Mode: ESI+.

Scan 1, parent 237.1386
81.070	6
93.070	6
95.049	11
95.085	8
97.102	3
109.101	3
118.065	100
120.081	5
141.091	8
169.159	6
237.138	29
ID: Likely 1,2-di(1-phenylethylidene)hydrazine, CC(=NN=C(C)c1ccccc1)c1ccccc1 (C16H16N2, [M+H]+). Confidence 0.72. RT 6.1 min.
Possible structures for C16H16N2 [M+H]+ (probability): 1,2-di(1-phenylethylidene)hydrazine, CC(=NN=C(C)c1ccccc1)c1ccccc1 (0.72) | not listed (0.28)

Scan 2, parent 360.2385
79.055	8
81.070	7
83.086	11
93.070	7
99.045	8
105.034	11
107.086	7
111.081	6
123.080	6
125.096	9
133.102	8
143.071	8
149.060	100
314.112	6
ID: Likely formula C18H30O6 ([M+NH4]+, ion C18H34NO6+). This scan alone may not settle the call. Confidence 0.88. RT 3.7 min.

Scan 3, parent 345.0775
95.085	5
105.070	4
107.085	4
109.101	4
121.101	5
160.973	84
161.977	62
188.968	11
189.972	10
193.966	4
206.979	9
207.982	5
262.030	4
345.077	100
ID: Small ions: 121.101 C9H13+, 95.085 C7H11+. No confident formula. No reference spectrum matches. RT 5.5 min.

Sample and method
Organism listed for the study: Homo sapiens
Mass spectrometer: Q Exactive
Setting: house
Material: surface swab
Extract: ethanol
Dataset: Homechem LCMS data
Keywords: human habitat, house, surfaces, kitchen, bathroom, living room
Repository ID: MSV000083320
